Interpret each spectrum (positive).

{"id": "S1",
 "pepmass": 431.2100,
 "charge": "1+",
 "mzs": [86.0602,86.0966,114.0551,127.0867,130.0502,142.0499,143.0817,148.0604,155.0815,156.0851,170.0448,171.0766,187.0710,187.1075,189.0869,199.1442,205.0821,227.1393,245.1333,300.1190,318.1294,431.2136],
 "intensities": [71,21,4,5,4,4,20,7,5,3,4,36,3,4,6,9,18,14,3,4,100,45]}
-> Small ions: 171.0766 C7H11N2O3+, 155.0815 C7H11N2O2+, 143.0817 C6H11N2O2+, 127.0867 C6H11N2O+, 86.0966 C5H12N+, 86.0602 C4H8NO+. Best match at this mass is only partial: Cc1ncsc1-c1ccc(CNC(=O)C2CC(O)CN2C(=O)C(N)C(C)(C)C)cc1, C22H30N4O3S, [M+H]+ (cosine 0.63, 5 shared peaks). Eluted at 36 s.

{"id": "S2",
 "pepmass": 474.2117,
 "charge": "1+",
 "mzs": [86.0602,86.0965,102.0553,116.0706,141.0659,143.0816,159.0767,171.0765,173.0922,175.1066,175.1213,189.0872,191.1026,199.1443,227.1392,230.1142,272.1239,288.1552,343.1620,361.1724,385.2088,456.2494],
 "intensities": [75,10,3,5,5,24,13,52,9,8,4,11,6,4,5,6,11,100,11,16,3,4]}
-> Small ions: 173.0922 C7H13N2O3+, 171.0765 C7H11N2O3+, 159.0767 C6H11N2O3+, 143.0816 C6H11N2O2+, 141.0659 C6H9N2O2+, 116.0706 C5H10NO2+, 86.0965 C5H12N+, 86.0602 C4H8NO+. Eluted at 40 s.

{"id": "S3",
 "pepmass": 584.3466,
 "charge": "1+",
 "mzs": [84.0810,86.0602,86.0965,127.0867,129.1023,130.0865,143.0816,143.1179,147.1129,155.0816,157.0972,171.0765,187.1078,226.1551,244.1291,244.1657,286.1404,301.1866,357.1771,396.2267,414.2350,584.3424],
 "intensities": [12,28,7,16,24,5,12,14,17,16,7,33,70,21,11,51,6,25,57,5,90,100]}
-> Small ions: 171.0765 C7H11N2O3+, 157.0972 C7H13N2O2+, 155.0816 C7H11N2O2+, 147.1129 C6H15N2O2+, 143.1179 C7H15N2O+, 143.0816 C6H11N2O2+, 130.0865 C6H12NO2+, 129.1023 C6H13N2O+, 127.0867 C6H11N2O+, 86.0965 C5H12N+, 86.0602 C4H8NO+, 84.0810 C5H10N+. Eluted at 43 s.

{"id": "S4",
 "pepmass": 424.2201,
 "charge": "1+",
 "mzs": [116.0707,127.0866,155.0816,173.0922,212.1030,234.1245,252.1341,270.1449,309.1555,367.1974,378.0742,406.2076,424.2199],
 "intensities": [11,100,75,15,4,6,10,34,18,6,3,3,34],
 "assignment": ["C5H10NO2+","C6H11N2O+","C7H11N2O2+","C7H13N2O3+","C9H14N3O3+","C12H16N3O2+ (loss of C7H14N2O4)","C12H18N3O3+ (loss of C7H12N2O3)","C12H20N3O4+ (loss of C7H10N2O2)","C14H21N4O4+ (loss of C5H9NO2)","C17H27N4O5+ (loss of C2H3NO)","","","C19H30N5O6+ (precursor)"]}
-> [M+H]+ of C19H29N5O6; probably NCC(=O)N1CCCC1C(=O)N1CCCC1C(=O)NCC(=O)N1CCCC1C(=O)O or a near isomer. Class: Polypeptides. Estimated probability 0.74. Eluted at 46 s.
Possible structures for C19H29N5O6 [M+H]+ (probability): NCC(=O)N1CCCC1C(=O)N1CCCC1C(=O)NCC(=O)N1CCCC1C(=O)O: 0.74 | not listed: 0.26

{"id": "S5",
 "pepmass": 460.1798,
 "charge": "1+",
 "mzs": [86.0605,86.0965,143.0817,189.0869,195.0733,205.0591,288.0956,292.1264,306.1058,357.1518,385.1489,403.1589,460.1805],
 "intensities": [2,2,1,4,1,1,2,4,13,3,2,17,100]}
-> Losses from the precursor: C2H5NO2 to 385.1489. Small ions: 86.0965 C5H12N+, 86.0605 C4H8NO+. Eluted at 50 s.

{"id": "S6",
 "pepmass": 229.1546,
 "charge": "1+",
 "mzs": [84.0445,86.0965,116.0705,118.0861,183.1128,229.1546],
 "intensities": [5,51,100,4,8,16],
 "assignment": ["C4H6NO+ (loss of C7H15NO2)","C5H12N+ (loss of C6H9NO3)","C5H10NO2+ (loss of C6H11NO)","","C9H15N2O2+ (loss of C2H6O)","C11H21N2O3+ (precursor)"]}
-> [M+H]+ of C11H20N2O3; a weak lead is H-Ile-Pro-OH, CCC(C)C(N)C(=O)N1CCCC1C(=O)O or something close to it. Class: Carboxylic acids and derivatives. Estimated probability 0.51. Eluted at 63 s.
Possible structures for C11H20N2O3 [M+H]+ (probability): H-Ile-Pro-OH, CCC(C)C(N)C(=O)N1CCCC1C(=O)O: 0.18 | Leucylproline, CC(C)CC(N)C(=O)N1CCCC1C(=O)O: 0.14 | not listed: 0.68

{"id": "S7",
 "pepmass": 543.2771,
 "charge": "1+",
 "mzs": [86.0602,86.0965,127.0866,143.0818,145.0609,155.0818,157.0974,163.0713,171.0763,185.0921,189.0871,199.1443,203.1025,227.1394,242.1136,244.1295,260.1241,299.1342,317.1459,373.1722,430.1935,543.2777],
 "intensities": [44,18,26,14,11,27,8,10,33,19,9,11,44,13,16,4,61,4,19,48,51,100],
 "assignment": ["C4H8NO+","C5H12N+","C6H11N2O+","C6H11N2O2+","C5H9N2O3+","C7H11N2O2+","C7H13N2O2+","C5H11N2O4+","C7H11N2O3+","C8H13N2O3+","C7H13N2O4+","C10H19N2O2+","C8H15N2O4+","C11H19N2O3+","C10H16N3O4+","C10H18N3O4+","C10H18N3O5+","","C12H21N4O6+","C15H25N4O7+ (loss of C8H14N2O2)","C17H28N5O8+ (loss of C6H11NO)","C23H39N6O9+ (precursor)"]}
-> C23H39N6O9+; most likely C23H38N6O9 as [M+H]+. No structure assigned. A better scan would help confirm this. Estimated probability 0.71. Eluted at 67 s.

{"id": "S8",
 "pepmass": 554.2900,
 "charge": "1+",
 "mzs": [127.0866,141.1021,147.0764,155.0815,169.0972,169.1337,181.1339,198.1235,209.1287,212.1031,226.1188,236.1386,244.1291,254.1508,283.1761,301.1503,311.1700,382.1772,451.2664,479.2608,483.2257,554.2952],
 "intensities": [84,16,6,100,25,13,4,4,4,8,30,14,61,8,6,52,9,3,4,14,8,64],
 "assignment": ["C6H11N2O+","C7H13N2O+","C5H11N2O3+","C7H11N2O2+","C8H13N2O2+","C9H17N2O+","","C9H16N3O2+","","C9H14N3O3+","C10H16N3O3+","C12H18N3O2+","C10H18N3O4+","C12H20N3O3+","","C12H21N4O5+","","","","C22H35N6O6+ (loss of C2H5NO2)","","C24H40N7O8+ (precursor)"]}
-> C24H40N7O8+; most likely C24H39N7O8 as [M+H]+. No structure assigned. Class: Polypeptides. Estimated probability 0.84. Eluted at 70 s.
Possible structures for C24H39N7O8 [M+H]+ (probability): CC(NC(=O)C1CCCN1C(=O)CNC(=O)C(NC(=O)C1CCCN1C(=O)CN)C(C)C)C(=O)NCC(=O)O (in silico): 0.13 | not listed: 0.87

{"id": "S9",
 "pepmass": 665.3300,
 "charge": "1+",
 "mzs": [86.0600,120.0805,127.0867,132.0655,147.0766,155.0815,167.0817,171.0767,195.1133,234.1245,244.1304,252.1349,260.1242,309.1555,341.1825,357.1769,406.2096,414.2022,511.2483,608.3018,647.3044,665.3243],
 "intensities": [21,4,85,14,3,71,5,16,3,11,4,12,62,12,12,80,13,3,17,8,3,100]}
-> Small ions: 171.0767 C7H11N2O3+, 167.0817 C8H11N2O2+, 155.0815 C7H11N2O2+, 132.0655 C5H10NO3+, 127.0867 C6H11N2O+, 86.0600 C4H8NO+. Eluted at 88 s.

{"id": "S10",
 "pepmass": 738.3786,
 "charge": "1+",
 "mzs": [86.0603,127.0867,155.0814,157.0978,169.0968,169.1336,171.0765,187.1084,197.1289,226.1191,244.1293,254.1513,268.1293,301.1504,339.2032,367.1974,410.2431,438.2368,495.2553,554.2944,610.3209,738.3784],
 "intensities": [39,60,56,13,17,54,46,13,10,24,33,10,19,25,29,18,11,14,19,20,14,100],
 "assignment": ["C4H8NO+","C6H11N2O+","C7H11N2O2+","C7H13N2O2+","C8H13N2O2+","C9H17N2O+","C7H11N2O3+","C8H15N2O3+","C10H17N2O2+","C10H16N3O3+","C10H18N3O4+","","","","","","","","","","","C32H52N9O11+ (precursor)"]}
-> Best ion formula, uncertain: C32H52N9O11+. Estimated probability 0.74. Eluted at 90 s.

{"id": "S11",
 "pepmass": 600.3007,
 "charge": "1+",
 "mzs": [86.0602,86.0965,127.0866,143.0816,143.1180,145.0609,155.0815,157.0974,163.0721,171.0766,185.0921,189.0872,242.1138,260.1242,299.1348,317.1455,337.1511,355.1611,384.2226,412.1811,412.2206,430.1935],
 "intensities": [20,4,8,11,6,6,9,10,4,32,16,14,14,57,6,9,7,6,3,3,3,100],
 "assignment": ["C4H8NO+","C5H12N+","C6H11N2O+","C6H11N2O2+","C7H15N2O+","C5H9N2O3+","C7H11N2O2+","C7H13N2O2+","","C7H11N2O3+","C8H13N2O3+","C7H13N2O4+","","C10H18N3O5+","","","","","","","","C17H28N5O8+ (loss of C8H14N2O2)"]}
-> C25H42N7O10+; most likely C25H41N7O10 as [M+H]+. No structure assigned. Estimated probability 0.81. Eluted at 90 s.

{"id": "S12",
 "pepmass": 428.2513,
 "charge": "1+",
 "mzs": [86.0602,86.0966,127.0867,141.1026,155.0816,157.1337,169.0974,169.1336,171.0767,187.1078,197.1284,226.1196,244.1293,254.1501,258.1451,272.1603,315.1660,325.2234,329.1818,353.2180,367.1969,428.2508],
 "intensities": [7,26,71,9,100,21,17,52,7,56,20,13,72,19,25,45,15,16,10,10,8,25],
 "assignment": ["C4H8NO+","C5H12N+","C6H11N2O+","C7H13N2O+","C7H11N2O2+","C8H17N2O+","C8H13N2O2+","C9H17N2O+","C7H11N2O3+","C8H15N2O3+","C10H17N2O2+","C10H16N3O3+","C10H18N3O4+ (loss of C9H16N2O2)","C12H20N3O3+ (loss of C7H14N2O3)","C11H20N3O4+ (loss of C8H14N2O2)","C12H22N3O4+ (loss of C7H12N2O2)","C13H23N4O5+ (loss of C6H11NO)","C16H29N4O3+ (loss of C3H5NO3)","C14H25N4O5+ (loss of C5H9NO)","C17H29N4O4+ (loss of C2H5NO2)","C17H27N4O5+ (loss of C2H7NO)","C19H34N5O6+ (precursor)"]}
-> C19H34N5O6+; most likely C19H33N5O6 as [M+H]+. No structure assigned. Estimated probability 0.85. Eluted at 92 s.
Possible structures for C19H33N5O6 [M+H]+ (probability): CC(C)C(N)C(=O)N1CCCC1C(=O)NCC(=O)NC(C(=O)NCC(=O)O)C(C)C: 0.10 | not listed: 0.90

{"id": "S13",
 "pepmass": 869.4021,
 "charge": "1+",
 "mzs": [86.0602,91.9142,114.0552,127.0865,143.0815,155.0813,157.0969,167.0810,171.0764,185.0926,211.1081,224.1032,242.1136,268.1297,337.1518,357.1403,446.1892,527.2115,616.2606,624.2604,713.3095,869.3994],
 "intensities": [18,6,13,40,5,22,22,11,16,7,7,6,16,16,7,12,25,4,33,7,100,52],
 "assignment": ["C4H8NO+","","C5H8NO2+","C6H11N2O+","C6H11N2O2+","C7H11N2O2+","C7H13N2O2+","C8H11N2O2+","C7H11N2O3+","C8H13N2O3+","C10H15N2O3+","C10H14N3O3+","C10H16N3O4+","","","","","","","","","C36H57N10O15+ (precursor)"]}
-> Best ion formula, uncertain: C36H57N10O15+. Estimated probability 0.63. Eluted at 95 s.

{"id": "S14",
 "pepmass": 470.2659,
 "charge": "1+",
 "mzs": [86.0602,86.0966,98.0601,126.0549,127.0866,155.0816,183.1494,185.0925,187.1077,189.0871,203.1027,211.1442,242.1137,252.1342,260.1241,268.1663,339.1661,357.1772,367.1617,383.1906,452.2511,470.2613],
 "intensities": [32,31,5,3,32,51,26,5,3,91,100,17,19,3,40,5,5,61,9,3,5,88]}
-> Small ions: 155.0816 C7H11N2O2+, 127.0866 C6H11N2O+, 86.0966 C5H12N+, 86.0602 C4H8NO+. Eluted at 95 s.

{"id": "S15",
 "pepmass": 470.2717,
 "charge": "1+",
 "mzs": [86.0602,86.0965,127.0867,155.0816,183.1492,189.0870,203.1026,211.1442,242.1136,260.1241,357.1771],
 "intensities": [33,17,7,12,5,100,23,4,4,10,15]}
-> Small ions: 155.0816 C7H11N2O2+, 127.0867 C6H11N2O+, 86.0965 C5H12N+, 86.0602 C4H8NO+. Eluted at 97 s.

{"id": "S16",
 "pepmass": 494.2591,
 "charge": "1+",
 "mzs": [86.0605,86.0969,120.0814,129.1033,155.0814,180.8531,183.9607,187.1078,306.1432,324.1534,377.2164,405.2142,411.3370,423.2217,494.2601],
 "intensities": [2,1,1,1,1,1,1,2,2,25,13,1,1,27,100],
 "assignment": ["C4H8NO+","C5H12N+","","","C7H11N2O2+","","","C8H15N2O3+","C13H21N3NaO4+ (loss of C8H16N2O3)","C13H23N3NaO5+ (loss of C8H14N2O2)","C17H30N4NaO4+ (loss of C4H7NO3)","C20H29N4O5+ (loss of CH8NNaO2)","","C18H32N4NaO6+ (loss of C3H5NO)","C21H37N5NaO7+ (precursor)"]}
-> C21H37N5NaO7+; most likely C21H37N5O7 as [M+Na]+. No structure assigned. Another ion of the same compound would help confirm this. Estimated probability 0.86. Eluted at 109 s.

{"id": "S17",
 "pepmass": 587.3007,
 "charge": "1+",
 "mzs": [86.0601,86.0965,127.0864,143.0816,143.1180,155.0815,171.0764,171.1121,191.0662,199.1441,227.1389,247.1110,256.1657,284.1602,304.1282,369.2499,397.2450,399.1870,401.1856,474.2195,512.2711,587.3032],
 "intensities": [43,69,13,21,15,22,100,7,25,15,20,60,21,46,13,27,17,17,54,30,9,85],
 "assignment": ["C4H8NO+","C5H12N+","C6H11N2O+","C6H11N2O2+","C7H15N2O+","C7H11N2O2+","C7H11N2O3+","C8H15N2O2+","C6H11N2O5+","C10H19N2O2+","C11H19N2O3+","C18H15O+","C12H22N3O3+","C13H22N3O4+","","","","C17H27N4O7+ (loss of C8H16N2O3)","","C19H32N5O9+ (loss of C6H11NO)","C23H38N5O8+ (loss of C2H5NO2)","C25H43N6O10+ (precursor)"]}
-> C25H43N6O10+; most likely C25H42N6O10 as [M+H]+. No structure assigned. A better scan would help confirm this. Estimated probability 0.86. Eluted at 121 s.

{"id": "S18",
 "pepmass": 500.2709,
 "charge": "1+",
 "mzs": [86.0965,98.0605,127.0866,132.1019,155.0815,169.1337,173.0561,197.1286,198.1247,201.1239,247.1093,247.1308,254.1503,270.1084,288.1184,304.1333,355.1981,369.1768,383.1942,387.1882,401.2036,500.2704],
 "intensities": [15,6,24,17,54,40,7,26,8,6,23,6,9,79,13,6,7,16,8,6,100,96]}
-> Small ions: 169.1337 C9H17N2O+, 155.0815 C7H11N2O2+, 132.1019 C6H14NO2+, 127.0866 C6H11N2O+, 98.0605 C5H8NO+, 86.0965 C5H12N+. Eluted at 121 s.

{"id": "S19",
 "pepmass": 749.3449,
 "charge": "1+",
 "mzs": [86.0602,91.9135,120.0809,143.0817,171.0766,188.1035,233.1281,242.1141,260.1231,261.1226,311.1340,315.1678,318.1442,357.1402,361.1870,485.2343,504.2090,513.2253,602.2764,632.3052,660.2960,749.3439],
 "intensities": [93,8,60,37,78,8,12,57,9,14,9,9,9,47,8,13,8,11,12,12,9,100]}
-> Small ions: 171.0766 C7H11N2O3+, 143.0817 C6H11N2O2+, 120.0809 C8H10N+, 86.0602 C4H8NO+. Ranked ion formulas (unconfirmed): C32H53N4O16+ (score 0.34, explains 97%). Eluted at 123 s.

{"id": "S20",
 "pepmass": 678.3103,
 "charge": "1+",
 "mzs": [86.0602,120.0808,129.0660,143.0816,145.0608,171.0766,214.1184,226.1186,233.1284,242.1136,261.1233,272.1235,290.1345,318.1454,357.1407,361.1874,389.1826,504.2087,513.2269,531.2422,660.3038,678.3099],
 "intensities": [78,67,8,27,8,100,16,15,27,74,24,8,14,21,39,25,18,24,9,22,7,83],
 "assignment": ["C4H8NO+","C8H10N+","C5H9N2O2+","C6H11N2O2+","C5H9N2O3+","C7H11N2O3+","C9H16N3O3+","C10H16N3O3+","C13H17N2O2+","C10H16N3O4+","C14H17N2O3+","C11H18N3O5+","C11H20N3O6+","","","","","C23H30N5O8+ (loss of C7H14N2O3)","C28H29N6O4+ (loss of C2H15NO7)","C21H35N6O10+ (loss of C9H9NO)","","C30H44N7O11+ (precursor)"]}
-> C30H44N7O11+; most likely C30H43N7O11 as [M+H]+. No structure assigned. Class: Polypeptides. Estimated probability 0.89. Eluted at 124 s.

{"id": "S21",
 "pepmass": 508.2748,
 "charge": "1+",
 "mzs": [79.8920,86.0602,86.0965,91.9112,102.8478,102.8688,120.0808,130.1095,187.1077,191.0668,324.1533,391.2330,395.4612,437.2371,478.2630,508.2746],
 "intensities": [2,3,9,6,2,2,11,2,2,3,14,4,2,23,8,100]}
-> Losses from the precursor: CH2O to 478.2630. Small ions: 120.0808 C8H10N+, 86.0965 C5H12N+, 86.0602 C4H8NO+. Eluted at 130 s.

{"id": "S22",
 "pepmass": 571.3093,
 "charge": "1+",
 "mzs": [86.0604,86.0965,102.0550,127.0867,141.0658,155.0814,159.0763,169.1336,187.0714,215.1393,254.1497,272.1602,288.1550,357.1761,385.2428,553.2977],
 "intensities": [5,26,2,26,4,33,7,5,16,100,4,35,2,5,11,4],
 "assignment": ["C4H8NO+","C5H12N+","","C6H11N2O+","C6H9N2O2+","C7H11N2O2+","C6H11N2O3+","C9H17N2O+","C7H11N2O4+","C10H19N2O3+","C12H20N3O3+","C12H22N3O4+","","C15H25N4O6+","","C25H41N6O8+ (loss of H2O)"]}
-> C25H43N6O9+; most likely C25H42N6O9 as [M+H]+. No structure assigned. Estimated probability 0.86. Eluted at 134 s.

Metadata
Organism: Pseudomonas chlororaphis
MS platform: Q Exactive
Preparation in this study: Agar sections of colonies extracted; UHPLC C18 (Kinetex 50x2 mm) with water/acetonitrile formic acid gradient; Q Exactive positive mode DDA MS/MS.
Run details: treatment: monoculture; time: 48 h; medium: King's B agar; strain: PCL1606
Dataset: PCL1606-amyloliquefaciens defin
Repository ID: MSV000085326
